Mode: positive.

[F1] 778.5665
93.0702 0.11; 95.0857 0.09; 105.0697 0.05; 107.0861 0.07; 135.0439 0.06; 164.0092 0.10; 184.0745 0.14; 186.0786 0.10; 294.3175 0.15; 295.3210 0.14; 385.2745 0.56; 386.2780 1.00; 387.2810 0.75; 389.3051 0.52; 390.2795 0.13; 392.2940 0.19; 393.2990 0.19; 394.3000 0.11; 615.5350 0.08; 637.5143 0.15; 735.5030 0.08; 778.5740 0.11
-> Small ions: 107.0861 C8H11+, 95.0857 C7H11+, 93.0702 C7H9+. Formula: undetermined. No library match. It comes off at 21.6 min.

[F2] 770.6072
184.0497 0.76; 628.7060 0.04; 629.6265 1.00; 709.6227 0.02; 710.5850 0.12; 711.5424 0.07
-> Likely the lipid PC O-36:3 (C44H84NO7P, [M+H]+). It comes off at 21.4 min.
Peak formulas, by exact mass: 629.6265: C43H81O2+ | 710.5850: C42H81NO5P+ loss of C2H4O2

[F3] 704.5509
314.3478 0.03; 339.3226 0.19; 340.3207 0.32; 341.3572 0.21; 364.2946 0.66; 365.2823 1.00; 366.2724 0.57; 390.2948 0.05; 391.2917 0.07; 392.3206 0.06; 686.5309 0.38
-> Ion formula probably C39H77NO7P+. What was isolated is the M+2 isotope of that ion. It comes off at 21.9 min.

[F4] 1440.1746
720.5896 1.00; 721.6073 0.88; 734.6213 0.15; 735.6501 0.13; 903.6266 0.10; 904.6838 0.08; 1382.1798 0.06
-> Ion formula probably C80H165N2O14P2+. Another ion of the same compound would help confirm this. Much of the strong signal is not assigned to this ion. It comes off at 21.6 min.

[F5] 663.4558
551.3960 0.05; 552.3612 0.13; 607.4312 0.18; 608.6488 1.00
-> Ion formula C42H64O4P+; adduct and structure open. This scan alone may not settle the call. Much of the strong signal is not assigned to this ion. It comes off at 21.3 min.

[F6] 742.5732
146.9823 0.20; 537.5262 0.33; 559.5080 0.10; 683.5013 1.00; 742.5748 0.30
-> C40H82NNaO7P+; most likely C40H82NO7P as [M+Na]+. No structure assigned. It comes off at 21.6 min.
Peak formulas, by exact mass: 146.9823: C2H5NaO4P+ | 537.5262: C35H69O3+ | 559.5080: C35H68NaO3+ | 683.5013: C37H73NaO7P+ loss of C3H9N | 742.5748: precursor

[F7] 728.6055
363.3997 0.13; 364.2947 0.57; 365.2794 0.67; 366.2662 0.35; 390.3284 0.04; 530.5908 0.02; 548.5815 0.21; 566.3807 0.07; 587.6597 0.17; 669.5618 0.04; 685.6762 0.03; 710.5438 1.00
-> Ion formula probably C42H82NO8+. It comes off at 21.1 min.

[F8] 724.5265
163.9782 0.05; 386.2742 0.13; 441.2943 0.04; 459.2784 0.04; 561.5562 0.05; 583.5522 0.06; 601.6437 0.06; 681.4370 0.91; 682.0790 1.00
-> Ion formula C39H76NNaO7P+; adduct and structure open. This scan alone may not settle the call. Much of the strong signal is not assigned to this ion. It comes off at 21.9 min.

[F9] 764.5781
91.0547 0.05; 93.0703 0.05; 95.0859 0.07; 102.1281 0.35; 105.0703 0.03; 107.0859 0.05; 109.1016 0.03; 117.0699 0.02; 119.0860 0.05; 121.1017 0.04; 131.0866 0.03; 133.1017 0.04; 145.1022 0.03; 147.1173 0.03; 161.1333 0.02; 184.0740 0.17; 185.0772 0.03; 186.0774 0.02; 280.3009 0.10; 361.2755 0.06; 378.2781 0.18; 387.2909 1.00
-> Small ions: 107.0859 C8H11+, 102.1281 C6H16N+, 95.0859 C7H11+. Formula: undetermined. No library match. It comes off at 21.3 min.

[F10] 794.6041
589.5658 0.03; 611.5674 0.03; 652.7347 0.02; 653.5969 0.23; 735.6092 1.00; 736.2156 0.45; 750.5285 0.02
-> Ion formula C44H86NNaO7P+; adduct and structure open. This scan alone may not settle the call. It comes off at 21.8 min.

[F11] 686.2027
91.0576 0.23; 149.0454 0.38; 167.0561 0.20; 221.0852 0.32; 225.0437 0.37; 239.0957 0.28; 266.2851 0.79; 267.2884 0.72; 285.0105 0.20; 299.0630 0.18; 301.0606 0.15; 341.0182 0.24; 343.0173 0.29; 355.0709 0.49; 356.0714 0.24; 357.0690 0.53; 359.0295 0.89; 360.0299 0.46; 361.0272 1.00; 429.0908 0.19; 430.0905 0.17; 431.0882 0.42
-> Likely siloxane background ion. It comes off at 21.9 min.

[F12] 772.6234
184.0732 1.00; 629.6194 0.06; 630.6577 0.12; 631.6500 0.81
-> Likely the lipid PC O-36:2 (C44H86NO7P, [M+H]+). It comes off at 22.3 min.
Peak formulas, by exact mass: 184.0732: C5H15NO4P+ | 630.6577: C43H84NO+

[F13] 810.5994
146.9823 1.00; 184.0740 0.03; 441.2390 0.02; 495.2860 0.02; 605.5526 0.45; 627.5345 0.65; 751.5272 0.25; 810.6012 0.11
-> Ion formula C44H86NNaO8P+; adduct and structure open. This scan alone may not settle the call. It comes off at 22.1 min.
Peak formulas, by exact mass: 146.9823: C2H5NaO4P+ | 605.5526: C39H73O4+ | 627.5345: C39H72NaO4+ | 751.5272: C41H77NaO8P+ loss of C3H9N | 810.6012: precursor

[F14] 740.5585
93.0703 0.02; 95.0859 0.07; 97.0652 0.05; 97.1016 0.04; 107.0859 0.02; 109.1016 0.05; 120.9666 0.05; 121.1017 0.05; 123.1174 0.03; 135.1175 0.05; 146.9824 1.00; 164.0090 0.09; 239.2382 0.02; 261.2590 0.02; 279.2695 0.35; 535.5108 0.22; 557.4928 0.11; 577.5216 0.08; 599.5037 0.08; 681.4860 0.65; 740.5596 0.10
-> C40H80NNaO7P+; most likely C40H80NO7P as [M+Na]+. No structure assigned. It comes off at 21.3 min.
Peak formulas, by exact mass: 95.0859: C7H11+ | 97.0652: C6H9O+ | 109.1016: C8H13+ | 121.1017: C9H13+ | 135.1175: C10H15+ | 146.9824: C2H5NaO4P+ | 164.0090: C2H8NNaO4P+ | 279.2695: C19H35O+ | 535.5108: C35H67O3+ | 557.4928: C35H66NaO3+ | 577.5216: C37H69O4+ | 681.4860: C37H71NaO7P+ loss of C3H9N | 740.5596: precursor

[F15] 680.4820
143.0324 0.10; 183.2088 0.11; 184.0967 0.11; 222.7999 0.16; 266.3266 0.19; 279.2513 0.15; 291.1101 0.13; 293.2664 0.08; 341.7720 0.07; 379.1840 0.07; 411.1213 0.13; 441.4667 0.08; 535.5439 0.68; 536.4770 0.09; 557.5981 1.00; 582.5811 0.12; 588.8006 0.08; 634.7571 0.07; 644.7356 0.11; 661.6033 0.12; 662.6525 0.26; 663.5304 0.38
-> Ion formula probably C42H67NO4P+. Another ion of the same compound would help confirm this. Much of the strong signal is not assigned to this ion. It comes off at 21.4 min.

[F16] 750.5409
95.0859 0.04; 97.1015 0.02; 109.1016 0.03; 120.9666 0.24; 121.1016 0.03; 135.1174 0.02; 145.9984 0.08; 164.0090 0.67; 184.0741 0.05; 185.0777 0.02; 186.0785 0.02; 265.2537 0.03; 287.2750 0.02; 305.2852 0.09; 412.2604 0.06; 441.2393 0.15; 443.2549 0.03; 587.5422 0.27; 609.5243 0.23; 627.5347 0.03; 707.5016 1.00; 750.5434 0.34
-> Ranked ion formulas (unconfirmed): C41H78NNaO7P+, score 0.09. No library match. It comes off at 22.0 min.

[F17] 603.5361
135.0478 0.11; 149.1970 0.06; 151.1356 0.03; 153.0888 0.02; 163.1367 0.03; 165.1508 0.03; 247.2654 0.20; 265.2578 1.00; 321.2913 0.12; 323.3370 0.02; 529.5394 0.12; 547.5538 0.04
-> Ion formula probably C39H71O4+. Much of the strong signal is not assigned to this ion. It comes off at 21.2 min.

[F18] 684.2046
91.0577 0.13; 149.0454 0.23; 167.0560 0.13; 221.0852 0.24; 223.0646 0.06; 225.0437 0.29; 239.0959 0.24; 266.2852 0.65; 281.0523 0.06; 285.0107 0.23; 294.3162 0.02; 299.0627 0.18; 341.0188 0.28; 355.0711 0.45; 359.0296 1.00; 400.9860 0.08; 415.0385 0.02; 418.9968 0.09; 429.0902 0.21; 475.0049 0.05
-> Likely siloxane background ion. It comes off at 21.9 min.

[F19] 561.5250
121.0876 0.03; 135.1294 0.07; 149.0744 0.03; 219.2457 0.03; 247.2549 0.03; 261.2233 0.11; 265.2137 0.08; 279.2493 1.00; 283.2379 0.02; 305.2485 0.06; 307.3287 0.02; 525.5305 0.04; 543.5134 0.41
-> Ion formula probably C37H69O3+. This scan alone may not settle the call. Much of the strong signal is not assigned to this ion. It comes off at 21.9 min.

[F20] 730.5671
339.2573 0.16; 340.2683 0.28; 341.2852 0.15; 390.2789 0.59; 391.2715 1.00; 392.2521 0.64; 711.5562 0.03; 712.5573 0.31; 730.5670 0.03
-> Precursor loses H2O to 712.5573. Ranked ion formulas (unconfirmed): C41H80NO7S+, score 0.21. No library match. It comes off at 22.0 min.

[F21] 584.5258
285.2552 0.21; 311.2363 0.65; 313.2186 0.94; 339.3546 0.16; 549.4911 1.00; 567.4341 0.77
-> Ion formula probably C35H70NO5+. It comes off at 22.2 min.

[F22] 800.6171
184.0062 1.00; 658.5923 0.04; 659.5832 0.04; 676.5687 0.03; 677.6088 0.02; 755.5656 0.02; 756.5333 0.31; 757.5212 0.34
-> Ion formula probably C45H87NO8P+. This scan alone may not settle the call. It comes off at 21.7 min.

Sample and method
Organism: Homo sapiens
Acquired on: LTQ Orbitrap Velos
Study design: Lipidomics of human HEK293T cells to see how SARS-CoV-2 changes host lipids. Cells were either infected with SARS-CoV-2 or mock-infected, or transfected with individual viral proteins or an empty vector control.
Material: cells
Strain: HEK293T
Treatment: viral protein M plasmid
Time: 48 h
Dataset: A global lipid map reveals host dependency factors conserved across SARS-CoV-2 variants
